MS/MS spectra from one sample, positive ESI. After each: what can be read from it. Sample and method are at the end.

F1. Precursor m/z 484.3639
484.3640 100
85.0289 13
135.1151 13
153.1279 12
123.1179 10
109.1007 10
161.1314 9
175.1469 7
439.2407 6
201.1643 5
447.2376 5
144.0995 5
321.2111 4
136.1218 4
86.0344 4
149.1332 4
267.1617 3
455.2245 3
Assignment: Best ion formula, uncertain: C27H50NO6+. A better scan would help confirm this. Observed at 4.8 min.

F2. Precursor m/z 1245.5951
169.0499 100 C8H9O4+
331.1031 58 C14H19O9+
109.0283 43 C6H5O2+
439.3570 19 C30H47O2+
271.0817 17 C12H15O7+
332.1057 13
421.3482 11
211.0628 10
457.3694 9 C30H49O3+
170.0532 9
458.3743 8
141.0182 7 C6H5O4+
139.0378 7
440.3623 6
422.3514 4
187.1490 4
403.3309 3
333.1068 3
Assignment: Tentatively Soyasaponin Ah, CC(=O)OCC1OC(OC2C(O)COC(OC3C(O)C(C)(C)CC4C5=CCC6C7(C)CCC(OC8OC(C(=O)O)C(O)C(O)C8OC8OCC(O)C(O)C8O)C(C)(CO)C7CCC6(C)C5(C)CCC43C)C2O)C(OC(C)=O)C(OC(C)=O)C1OC(C)=O or a related isomer (C60H92O27, [M+H]+). Observed at 5.1 min.
Structure candidates for C60H92O27 [M+H]+, most likely first: Soyasaponin Ah, CC(=O)OCC1OC(OC2C(O)COC(OC3C(O)C(C)(C)CC4C5=CCC6C7(C)CCC(OC8OC(C(=O)O)C(O)C(O)C8OC8OCC(O)C(O)C8O)C(C)(CO)C7CCC6(C)C5(C)CCC43C)C2O)C(OC(C)=O)C(OC(C)=O)C1OC(C)=O (0.69); something else (0.31)

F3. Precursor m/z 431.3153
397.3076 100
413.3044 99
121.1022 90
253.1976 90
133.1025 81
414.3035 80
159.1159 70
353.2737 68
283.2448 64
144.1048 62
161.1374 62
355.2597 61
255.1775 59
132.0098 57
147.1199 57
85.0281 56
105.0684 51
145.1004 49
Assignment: Composition C27H43O4+; not identified further. Observed at 5.3 min.

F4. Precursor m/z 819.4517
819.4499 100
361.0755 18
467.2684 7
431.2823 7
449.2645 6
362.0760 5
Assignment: Best ion formula, uncertain: C42H68NaO14+. Observed at 5.4 min.

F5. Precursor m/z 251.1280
209.1170 100 C12H17O3+ (C2H2O lost)
153.0550 63 C8H9O3+ (C6H10O lost)
139.0393 28 C7H7O3+
135.0439 25 C8H7O2+
210.1221 20
121.0296 5
163.1099 5
149.0629 4
136.0492 4
121.1000 4
Assignment: Ion C14H19O4+, likely [M+H]+ of C14H18O4; structure open. Observed at 5.4 min.

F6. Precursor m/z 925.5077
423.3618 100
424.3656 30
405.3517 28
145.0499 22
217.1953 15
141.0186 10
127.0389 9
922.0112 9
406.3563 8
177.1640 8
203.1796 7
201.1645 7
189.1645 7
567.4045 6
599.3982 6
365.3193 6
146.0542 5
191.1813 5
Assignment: By mass alone: 145.0499 C6H9O4+, 141.0186 C6H5O4+, 127.0389 C6H7O3+. Observed at 5.8 min.

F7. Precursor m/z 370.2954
85.0290 100 C4H5O2+
355.2638 90
268.2645 71 C17H34NO+
199.1479 26 C15H19+
109.1020 22 C8H13+
261.1858 20
147.1176 19 C11H15+
159.1192 15
213.1628 15
105.0677 14
227.1833 14
187.1473 14 C14H19+
95.0850 13 C7H11+
356.2646 13
185.1325 13 C14H17+
313.2376 13 C18H33O4+ (C3H7N lost)
133.1019 12 C10H13+
107.0859 12 C8H11+
Assignment: Probably CAR 14:1, C21H40NO4, as [M]+. Observed at 5.8 min.

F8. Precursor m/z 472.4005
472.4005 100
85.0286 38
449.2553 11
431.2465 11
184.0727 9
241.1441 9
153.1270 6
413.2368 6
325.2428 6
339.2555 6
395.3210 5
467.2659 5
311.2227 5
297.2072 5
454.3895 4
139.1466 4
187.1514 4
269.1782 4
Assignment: A weak lead: CAR 20:0;O, C27H53NO5, [M+H]+. Observed at 5.9 min.

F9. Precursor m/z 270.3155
270.3162 100 C18H40N+ (precursor)
158.1905 43 C10H24N+
159.1959 3
Assignment: Best ion formula, uncertain: C18H40N+. Observed at 6.1 min.

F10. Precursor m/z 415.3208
397.3085 100
398.3140 38
159.1165 28 C12H15+
145.1022 24 C11H13+
213.1634 23 C16H21+
227.1783 19
133.1009 19 C10H13+
255.2115 19 C19H27+
289.2150 19
199.1494 17
185.1324 16 C14H17+
303.2322 16 C20H31O2+
107.0857 14 C8H11+
171.1160 14 C13H15+
105.0699 14 C8H9+
147.1172 13 C11H15+
161.1336 13 C12H17+
315.2311 13 C21H31O2+
Assignment: Composition C27H43O3+; not identified further. Observed at 6.1 min.

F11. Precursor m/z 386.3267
85.0287 100 C4H5O2+
386.3254 62 C22H44NO4+ (precursor)
327.2508 27
144.1020 6 C7H14NO2+
95.0848 4 C7H11+
123.1156 4
328.2577 4
109.1021 3
111.1137 3
86.0316 3
151.1491 2
243.2355 2
Assignment: Composition C22H44NO4+; not identified further. A better scan would help confirm this. Observed at 6.1 min.

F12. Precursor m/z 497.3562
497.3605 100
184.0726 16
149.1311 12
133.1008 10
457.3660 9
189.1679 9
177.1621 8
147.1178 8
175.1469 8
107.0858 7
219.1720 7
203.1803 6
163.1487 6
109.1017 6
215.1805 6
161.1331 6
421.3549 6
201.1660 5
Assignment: By mass alone: 163.1487 C12H19+, 133.1008 C10H13+, 109.1017 C8H13+, 107.0858 C8H11+. Observed at 6.4 min.

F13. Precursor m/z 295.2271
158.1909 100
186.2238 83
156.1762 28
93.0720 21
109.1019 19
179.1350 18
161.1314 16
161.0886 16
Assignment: Best ion formula, uncertain: C18H31O3+. A better scan would help confirm this. Much of the strong signal is not assigned to this ion. Observed at 6.7 min.

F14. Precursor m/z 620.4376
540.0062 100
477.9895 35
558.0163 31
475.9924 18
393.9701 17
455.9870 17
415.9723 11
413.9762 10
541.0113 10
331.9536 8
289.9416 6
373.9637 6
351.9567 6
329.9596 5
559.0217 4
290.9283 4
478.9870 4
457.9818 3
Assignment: Best ion formula, uncertain: C32H62NO10+. The call may need more than this one scan. Much of the strong signal is not assigned to this ion. Observed at 6.7 min.

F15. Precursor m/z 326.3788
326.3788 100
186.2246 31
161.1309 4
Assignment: Composition C22H48N+; not identified further. A better scan would help confirm this. Observed at 7.3 min.

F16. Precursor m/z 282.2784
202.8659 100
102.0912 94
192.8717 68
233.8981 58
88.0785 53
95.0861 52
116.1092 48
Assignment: Best ion formula, uncertain: C18H36NO+. Much of the strong signal is not assigned to this ion. Observed at 8.5 min.

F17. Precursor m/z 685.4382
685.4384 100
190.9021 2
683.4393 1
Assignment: Composition C42H63NaO4P+; not identified further. This ion alone may not settle the call. Observed at 11.2 min.

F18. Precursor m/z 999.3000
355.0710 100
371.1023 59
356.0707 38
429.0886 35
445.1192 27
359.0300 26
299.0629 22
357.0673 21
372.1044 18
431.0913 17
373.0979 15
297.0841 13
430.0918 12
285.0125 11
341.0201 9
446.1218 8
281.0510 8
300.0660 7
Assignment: Likely siloxane background ion. Observed at 11.4 min.

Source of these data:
Species: Acinonyx jubatus
Acquired on: maXis
Study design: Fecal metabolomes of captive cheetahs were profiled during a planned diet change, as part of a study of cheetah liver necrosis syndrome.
Treatment: beef-only diet
Method: C18 UHPLC, maXis Q-TOF, positive mode
Material: feces
Extract: 50% methanol
Study: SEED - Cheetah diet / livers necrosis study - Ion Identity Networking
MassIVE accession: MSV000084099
